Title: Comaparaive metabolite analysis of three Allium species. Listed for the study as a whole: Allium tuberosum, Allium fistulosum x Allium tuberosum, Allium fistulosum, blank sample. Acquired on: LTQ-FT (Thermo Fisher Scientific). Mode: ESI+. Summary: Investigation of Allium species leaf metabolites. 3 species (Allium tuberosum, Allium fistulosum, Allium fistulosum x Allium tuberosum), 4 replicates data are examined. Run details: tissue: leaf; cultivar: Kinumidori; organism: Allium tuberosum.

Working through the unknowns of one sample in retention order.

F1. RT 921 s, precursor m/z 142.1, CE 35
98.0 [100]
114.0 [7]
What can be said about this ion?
Ion formula C6H12N3O+; adduct and structure open. This scan alone may not settle the call. The spectrum may be mixed.

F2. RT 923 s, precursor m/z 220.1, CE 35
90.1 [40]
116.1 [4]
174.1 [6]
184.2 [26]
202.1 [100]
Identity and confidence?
Ion formula C9H18NO5+; adduct and structure open. This scan alone may not settle the call. (p = 0.96).
Possible structures for C9H17NO5 [M+H]+ (probability): Hyacinthacine c4, CC1C(O)C(O)C2C(O)C(O)C(CO)N12: 0.16; Hyacinthacine c2, OCC1CC(O)C2C(O)C(O)C(CO)N12: 0.07; other: 0.77

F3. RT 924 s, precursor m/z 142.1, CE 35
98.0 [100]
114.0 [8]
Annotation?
Ion formula C6H12N3O+; adduct and structure open. This scan alone may not settle the call.

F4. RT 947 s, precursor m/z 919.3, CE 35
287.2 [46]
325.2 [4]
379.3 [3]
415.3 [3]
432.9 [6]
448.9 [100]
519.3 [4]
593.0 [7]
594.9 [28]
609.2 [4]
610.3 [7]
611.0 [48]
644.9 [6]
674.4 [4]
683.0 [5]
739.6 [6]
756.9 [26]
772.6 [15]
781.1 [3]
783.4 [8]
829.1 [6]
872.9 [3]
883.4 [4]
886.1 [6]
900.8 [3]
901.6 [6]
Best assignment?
Best ion formula, uncertain: C39H51O25+. This scan alone may not settle the call.

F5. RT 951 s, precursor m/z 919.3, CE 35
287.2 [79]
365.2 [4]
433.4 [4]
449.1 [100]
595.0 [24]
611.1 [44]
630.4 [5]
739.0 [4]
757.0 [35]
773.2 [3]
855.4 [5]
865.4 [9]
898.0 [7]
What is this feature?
Ion C39H51O25+, likely [M+H]+ of C39H50O25; structure open. (p = 0.74).
Possible structures for C39H50O25 [M+H]+ (probability): CC1OC(OCC2OC(Oc3c(-c4ccc(O)cc4)oc4cc(OC5OC(CO)C(O)C(O)C5O)cc(O)c4c3=O)C(O)C(OC3OC(CO)C(O)C(O)C3O)C2O)C(O)C(O)C1O: 0.20; CC1OC(OCC2OC(OC3C(Oc4c(-c5ccc(O)c(O)c5)oc5cc(OC6OC(C)C(O)C(O)C6O)cc(O)c5c4=O)OC(CO)C(O)C3O)C(O)C(O)C2O)C(O)C(O)C1O: 0.07; CC1OC(OCC2OC(Oc3c(-c4ccc(O)cc4)oc4cc(OC5OC(CO)C(O)C(O)C5O)cc(O)c4c3=O)C(O)C(O)C2OC2OC(CO)C(O)C(O)C2O)C(O)C(O)C1O: 0.04; other: 0.69

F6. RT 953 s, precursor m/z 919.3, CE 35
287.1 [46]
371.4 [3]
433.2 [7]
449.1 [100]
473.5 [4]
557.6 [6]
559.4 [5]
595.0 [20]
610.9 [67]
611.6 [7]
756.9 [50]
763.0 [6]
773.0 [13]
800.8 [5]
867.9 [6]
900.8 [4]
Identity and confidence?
Best ion formula, uncertain: C39H51O25+. This scan alone may not settle the call. (p = 0.72).
Possible structures for C39H50O25 [M+H]+ (probability): CC1OC(OCC2OC(Oc3c(-c4ccc(O)cc4)oc4cc(OC5OC(CO)C(O)C(O)C5O)cc(O)c4c3=O)C(O)C(OC3OC(CO)C(O)C(O)C3O)C2O)C(O)C(O)C1O: 0.13; CC1OC(OCC2OC(OC3C(Oc4c(-c5ccc(O)c(O)c5)oc5cc(OC6OC(C)C(O)C(O)C6O)cc(O)c5c4=O)OC(CO)C(O)C3O)C(O)C(O)C2O)C(O)C(O)C1O: 0.05; CC1OC(OCC2OC(Oc3c(-c4ccc(O)cc4)oc4cc(OC5OC(CO)C(O)C(O)C5O)cc(O)c4c3=O)C(O)C(O)C2OC2OC(CO)C(O)C(O)C2O)C(O)C(O)C1O: 0.03; other: 0.79

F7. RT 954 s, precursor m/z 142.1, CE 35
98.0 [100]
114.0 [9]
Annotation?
Best ion formula, uncertain: C6H12N3O+. This scan alone may not settle the call.

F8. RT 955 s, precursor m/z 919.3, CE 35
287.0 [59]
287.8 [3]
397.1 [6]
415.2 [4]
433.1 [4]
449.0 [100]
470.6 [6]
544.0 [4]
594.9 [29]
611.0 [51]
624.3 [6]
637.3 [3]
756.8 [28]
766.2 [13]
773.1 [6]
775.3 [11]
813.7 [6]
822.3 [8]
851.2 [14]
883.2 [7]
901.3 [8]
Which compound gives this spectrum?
Best ion formula, uncertain: C39H51O25+. This scan alone may not settle the call.

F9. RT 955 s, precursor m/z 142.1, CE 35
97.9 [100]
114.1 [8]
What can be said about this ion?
Best ion formula, uncertain: C6H12N3O+. This scan alone may not settle the call.

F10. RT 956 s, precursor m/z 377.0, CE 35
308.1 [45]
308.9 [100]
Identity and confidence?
Likely inorganic or metal-containing ion. This scan alone may not settle the call. (p = 0.78)

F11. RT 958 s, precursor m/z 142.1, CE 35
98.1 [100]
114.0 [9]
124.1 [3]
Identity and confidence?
Best ion formula, uncertain: C6H12N3O+. This scan alone may not settle the call.

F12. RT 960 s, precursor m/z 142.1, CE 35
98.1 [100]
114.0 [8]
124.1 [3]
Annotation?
Best ion formula, uncertain: C6H12N3O+. This scan alone may not settle the call. (p = 0.83)

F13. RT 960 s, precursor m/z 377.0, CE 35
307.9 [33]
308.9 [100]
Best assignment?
Likely inorganic or metal-containing ion. (p = 0.80)

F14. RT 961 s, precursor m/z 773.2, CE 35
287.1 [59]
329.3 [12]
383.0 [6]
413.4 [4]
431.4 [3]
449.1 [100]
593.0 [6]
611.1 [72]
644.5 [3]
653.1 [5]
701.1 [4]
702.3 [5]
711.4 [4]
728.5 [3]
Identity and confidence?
Best ion formula, uncertain: C33H41O21+. (p = 0.57)

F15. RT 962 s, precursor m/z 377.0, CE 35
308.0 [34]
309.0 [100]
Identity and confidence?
Likely inorganic or metal-containing ion. This scan alone may not settle the call. (p = 0.78)

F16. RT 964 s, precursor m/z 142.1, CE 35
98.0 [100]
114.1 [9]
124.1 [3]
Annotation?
Best ion formula, uncertain: C6H12N3O+. This scan alone may not settle the call.
